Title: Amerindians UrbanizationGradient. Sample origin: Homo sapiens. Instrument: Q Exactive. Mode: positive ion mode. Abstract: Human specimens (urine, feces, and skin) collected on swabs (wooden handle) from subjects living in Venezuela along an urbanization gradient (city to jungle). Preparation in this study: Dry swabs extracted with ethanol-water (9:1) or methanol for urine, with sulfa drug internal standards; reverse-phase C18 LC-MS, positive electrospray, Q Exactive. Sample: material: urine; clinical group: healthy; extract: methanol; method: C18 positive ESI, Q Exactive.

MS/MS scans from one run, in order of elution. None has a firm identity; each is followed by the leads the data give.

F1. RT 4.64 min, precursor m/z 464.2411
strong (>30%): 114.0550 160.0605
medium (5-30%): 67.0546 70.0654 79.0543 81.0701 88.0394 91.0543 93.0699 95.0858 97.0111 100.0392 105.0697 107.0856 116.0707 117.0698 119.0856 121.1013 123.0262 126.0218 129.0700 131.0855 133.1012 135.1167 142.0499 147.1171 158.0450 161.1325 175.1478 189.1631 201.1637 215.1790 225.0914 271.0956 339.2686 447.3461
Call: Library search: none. Tentative formulas, best first: C21H39NO8P+ (94% of fragment height). Under C21H39NO8P+: fragments: 225.0914 C15H13O2+, 215.1790 C16H23+, 201.1637 C15H21+, 189.1631 C14H21+, 175.1478 C13H19+, 161.1325 C12H17+, 160.0605 C6H10NO4+, 158.0450 C6H8NO4+, 147.1171 C11H15+, 142.0499 C6H8NO3+, 135.1167 C10H15+, 133.1012 C10H13+, 131.0855 C10H11+, 129.0700 C10H9+, 121.1013 C9H13+, 119.0856 C9H11+, 117.0698 C9H9+, 116.0707 C5H10NO2+, 114.0550 C5H8NO2+, 107.0856 C8H11+, 105.0697 C8H9+, 100.0392 C4H6NO2+, 95.0858 C7H11+, 93.0699 C7H9+, 91.0543 C7H7+, 88.0394 C3H6NO2+, 81.0701 C6H9+, 79.0543 C6H7+, 70.0654 C4H8N+, 67.0546 C5H7+.

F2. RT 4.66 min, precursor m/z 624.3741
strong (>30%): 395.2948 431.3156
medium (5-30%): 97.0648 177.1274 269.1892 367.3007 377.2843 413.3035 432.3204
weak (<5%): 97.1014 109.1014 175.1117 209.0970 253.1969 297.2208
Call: Ion C33H54NO10+, likely [M+NH4]+ of C33H50O10; structure open. Class: Steroids and steroid derivatives. Confidence 0.72.
Annotated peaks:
- 431.3156: C27H43O4+
- 413.3035: C27H41O3+
- 395.2948: C27H39O2+
- 367.3007: C26H39O+
- 269.1892: C19H25O+
- 177.1274: C12H17O+
- 97.0648: C6H9O+

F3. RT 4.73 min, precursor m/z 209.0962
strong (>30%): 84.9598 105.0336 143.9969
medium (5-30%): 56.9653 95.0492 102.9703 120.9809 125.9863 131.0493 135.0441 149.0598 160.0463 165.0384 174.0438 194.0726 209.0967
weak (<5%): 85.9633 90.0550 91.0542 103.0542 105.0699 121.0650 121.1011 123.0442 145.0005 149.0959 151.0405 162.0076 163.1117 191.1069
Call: Composition C15H13O+; not identified further. May be an in-source fragment. Much of the strong signal is not assigned to this ion.

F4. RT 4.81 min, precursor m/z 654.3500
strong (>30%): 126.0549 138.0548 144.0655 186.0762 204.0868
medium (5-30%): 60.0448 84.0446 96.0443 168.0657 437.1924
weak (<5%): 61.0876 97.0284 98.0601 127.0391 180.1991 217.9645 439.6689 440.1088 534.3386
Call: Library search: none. Tentative formulas, best first: C33H52NO12+ (86% of fragment height). Small ions: 168.0657 C8H10NO3+, 144.0655 C6H10NO3+, 126.0549 C6H8NO2+, 84.0446 C4H6NO+, 60.0448 C2H6NO+.

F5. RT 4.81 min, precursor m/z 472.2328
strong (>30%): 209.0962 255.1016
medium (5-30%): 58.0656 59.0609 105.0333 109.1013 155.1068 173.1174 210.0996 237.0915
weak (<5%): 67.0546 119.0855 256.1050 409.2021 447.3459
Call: Tentative composition C26H34NO7+. Confidence 0.73.
Candidates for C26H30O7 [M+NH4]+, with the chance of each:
- CCOc1cccc2c(OC(=O)OC(C)(C)C)c3ccccc3c(OC(=O)OC(C)(C)C)c12 0.10
- CCOc1ccc2c(OC(=O)OC(C)(C)C)c3ccccc3c(OC(=O)OC(C)(C)C)c2c1 0.05
- not listed 0.85
Annotated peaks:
- 255.1016: C16H15O3+
- 237.0915: C16H13O2+
- 209.0962: C15H13O+
- 173.1174: C9H17O3+
- 155.1068: C9H15O2+
- 119.0855: C9H11+
- 109.1013: C8H13+
- 105.0333: C7H5O+
- 67.0546: C5H7+

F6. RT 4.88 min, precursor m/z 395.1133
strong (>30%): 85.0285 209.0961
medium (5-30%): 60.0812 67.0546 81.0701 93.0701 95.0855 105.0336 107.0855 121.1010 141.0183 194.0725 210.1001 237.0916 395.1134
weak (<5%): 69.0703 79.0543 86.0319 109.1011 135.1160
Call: [M+H-2H2O]+ of C22H22O9; a weak lead is Ketoprofen glucuronide, CC(C(=O)OC1OC(C(=O)O)C(O)C(O)C1O)c1cccc(C(=O)c2ccccc2)c1 or something close to it. Class: Benzene and substituted derivatives. Confidence 0.52.
Candidates, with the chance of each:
- Ketoprofen glucuronide, CC(C(=O)OC1OC(C(=O)O)C(O)C(O)C1O)c1cccc(C(=O)c2ccccc2)c1 as [M+H-2H2O]+ 0.36
- CC(C(=O)OCC(O)C1OC(=O)C(O)=C1O)c1cccc(C(=O)c2ccccc2)c1 as [M+H-H2O]+ 0.11
- not listed 0.53
Annotated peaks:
- 395.1134: C22H19O7+ precursor
- 237.0916: C16H13O2+
- 209.0961: C15H13O+
- 141.0183: C6H5O4+
- 107.0855: C8H11+
- 105.0336: C7H5O+
- 95.0855: C7H11+
- 93.0701: C7H9+
- 85.0285: C4H5O2+
- 81.0701: C6H9+
- 69.0703: C5H9+
- 67.0546: C5H7+

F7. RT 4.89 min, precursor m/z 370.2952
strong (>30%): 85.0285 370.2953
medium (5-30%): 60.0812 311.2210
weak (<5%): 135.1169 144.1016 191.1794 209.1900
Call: Ion C21H40NO4+, likely [M]+ of C21H40NO4; structure open. Class: Fatty Acyls. Confidence 0.89.
Annotated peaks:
- 370.2953: C21H40NO4+ precursor
- 311.2210: C18H31O4+ (loss of C3H9N)
- 85.0285: C4H5O2+
- 60.0812: C3H10N+

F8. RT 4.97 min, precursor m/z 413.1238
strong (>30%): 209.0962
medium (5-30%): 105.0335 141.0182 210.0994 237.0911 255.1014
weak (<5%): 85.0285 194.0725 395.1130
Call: [M+H-H2O]+ of C22H22O9; a weak lead is Ketoprofen glucuronide, CC(C(=O)OC1OC(C(=O)O)C(O)C(O)C1O)c1cccc(C(=O)c2ccccc2)c1 or something close to it. Class: Benzene and substituted derivatives. Confidence 0.53.
Candidates, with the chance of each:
- Ketoprofen glucuronide, CC(C(=O)OC1OC(C(=O)O)C(O)C(O)C1O)c1cccc(C(=O)c2ccccc2)c1 as [M+H-H2O]+ 0.53
- CC(C(=O)OCC(O)C1OC(=O)C(O)=C1O)c1cccc(C(=O)c2ccccc2)c1 as [M+H]+ 0.09
- not listed 0.38
Annotated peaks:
- 395.1130: C22H19O7+ (loss of H2O)
- 255.1014: C16H15O3+
- 237.0911: C16H13O2+
- 209.0962: C15H13O+
- 141.0182: C6H5O4+
- 105.0335: C7H5O+
- 85.0285: C4H5O2+

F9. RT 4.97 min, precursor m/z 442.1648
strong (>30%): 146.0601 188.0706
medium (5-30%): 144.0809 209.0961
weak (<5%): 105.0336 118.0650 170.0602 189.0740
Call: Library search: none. Tentative formulas, best first: C19H28N3O7S+ (100% of fragment height). Small ions: 144.0809 C10H10N+.

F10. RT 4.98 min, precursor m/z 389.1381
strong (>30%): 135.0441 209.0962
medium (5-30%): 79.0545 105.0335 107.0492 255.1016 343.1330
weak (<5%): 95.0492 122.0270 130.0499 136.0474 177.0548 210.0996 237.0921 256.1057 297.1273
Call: Ion C24H21O5+, likely [M+H]+ of C24H20O5; structure open. Confidence 0.83.
Candidates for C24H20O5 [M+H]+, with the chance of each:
- COc1ccc(C(=O)C=Cc2cccc(OC(=O)c3cccc(OC)c3)c2)cc1 0.09
- COc1cccc(C(=O)Oc2ccc(C=CC(=O)c3ccccc3)cc2OC)c1 0.04
- COc1ccc(C(=O)C=Cc2ccc(OC(=O)c3cccc(OC)c3)cc2)cc1 0.04
- not listed 0.83
Annotated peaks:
- 343.1330: C23H19O3+ (loss of CH2O2)
- 255.1016: C16H15O3+
- 209.0962: C15H13O+
- 135.0441: C8H7O2+
- 107.0492: C7H7O+
- 105.0335: C7H5O+
- 95.0492: C6H7O+
- 79.0545: C6H7+

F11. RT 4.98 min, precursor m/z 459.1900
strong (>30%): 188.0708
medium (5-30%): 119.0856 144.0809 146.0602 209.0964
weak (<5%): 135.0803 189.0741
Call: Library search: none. No confident formula. Small ions: 144.0809 C10H10N+, 119.0856 C9H11+.

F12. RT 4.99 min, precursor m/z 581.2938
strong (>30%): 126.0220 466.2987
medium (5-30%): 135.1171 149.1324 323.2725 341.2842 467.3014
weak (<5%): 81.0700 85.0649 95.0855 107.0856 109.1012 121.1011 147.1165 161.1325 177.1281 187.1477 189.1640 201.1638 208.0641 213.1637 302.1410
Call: Composition C26H49N2O8S2+; not identified further. Class: Steroids and steroid derivatives. Confidence 0.99.
Annotated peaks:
- 341.2842: C24H37O+
- 323.2725: C24H35+
- 213.1637: C16H21+
- 208.0641: C7H14NO4S+
- 149.1324: C11H17+
- 135.1171: C10H15+
- 126.0220: C2H8NO3S+
- 95.0855: C7H11+
- 85.0649: C5H9O+
- 81.0700: C6H9+

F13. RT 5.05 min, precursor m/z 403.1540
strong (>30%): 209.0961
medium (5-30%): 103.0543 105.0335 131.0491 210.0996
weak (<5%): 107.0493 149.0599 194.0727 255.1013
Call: Tentative composition C25H23O5+. Confidence 0.71.
Annotated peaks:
- 255.1013: C16H15O3+
- 209.0961: C15H13O+
- 131.0491: C9H7O+
- 107.0493: C7H7O+
- 105.0335: C7H5O+
- 103.0543: C8H7+

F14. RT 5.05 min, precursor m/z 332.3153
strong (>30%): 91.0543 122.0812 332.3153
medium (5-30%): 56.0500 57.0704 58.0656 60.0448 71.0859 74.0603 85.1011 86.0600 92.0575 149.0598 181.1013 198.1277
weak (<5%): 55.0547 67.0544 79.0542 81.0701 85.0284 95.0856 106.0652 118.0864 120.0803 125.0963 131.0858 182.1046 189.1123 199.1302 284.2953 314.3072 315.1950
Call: Tentative composition C19H42NO3+. Confidence 0.78.
Candidates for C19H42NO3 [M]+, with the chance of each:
- CCCCCCCCCCCCCCC[N+](O)(CCO)CCO (in silico) 0.12
- not listed 0.88
Annotated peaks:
- 332.3153: C19H42NO3+ precursor
- 284.2953: C18H38NO+ (loss of CH4O2)
- 122.0812: C4H12NO3+
- 95.0856: C7H11+
- 91.0543: C7H7+
- 86.0600: C4H8NO+
- 85.1011: C6H13+
- 85.0284: C4H5O2+
- 74.0603: C3H8NO+
- 71.0859: C5H11+
- 60.0448: C2H6NO+
- 58.0656: C3H8N+
- 57.0704: C4H9+
- 56.0500: C3H6N+

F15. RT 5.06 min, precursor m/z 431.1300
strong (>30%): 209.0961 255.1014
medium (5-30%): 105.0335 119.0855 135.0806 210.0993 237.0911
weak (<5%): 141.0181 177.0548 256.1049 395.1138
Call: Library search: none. Tentative formulas, best first: C17H23N2O11+ (94% of fragment height). The first would be C17H22N2O11 as [M+H]+. Under C17H23N2O11+: assigned ions: 255.1014 C16H15O3+, 237.0911 C16H13O2+, 209.0961 C15H13O+, 177.0548 C10H9O3+, 135.0806 C9H11O+, 119.0855 C9H11+, 105.0335 C7H5O+.

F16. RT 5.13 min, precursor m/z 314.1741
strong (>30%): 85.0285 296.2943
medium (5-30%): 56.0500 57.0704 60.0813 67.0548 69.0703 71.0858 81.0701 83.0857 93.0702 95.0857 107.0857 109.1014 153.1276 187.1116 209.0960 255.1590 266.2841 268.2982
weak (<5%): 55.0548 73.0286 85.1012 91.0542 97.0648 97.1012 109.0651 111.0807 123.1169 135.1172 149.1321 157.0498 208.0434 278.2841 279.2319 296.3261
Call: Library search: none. No confident formula. Small ions: 153.1276 C10H17O+, 109.1014 C8H13+, 107.0857 C8H11+, 95.0857 C7H11+, 93.0702 C7H9+, 85.0285 C4H5O2+, 83.0857 C6H11+, 81.0701 C6H9+, 71.0858 C5H11+, 69.0703 C5H9+, 67.0548 C5H7+, 60.0813 C3H10N+, 57.0704 C4H9+, 56.0500 C3H6N+.
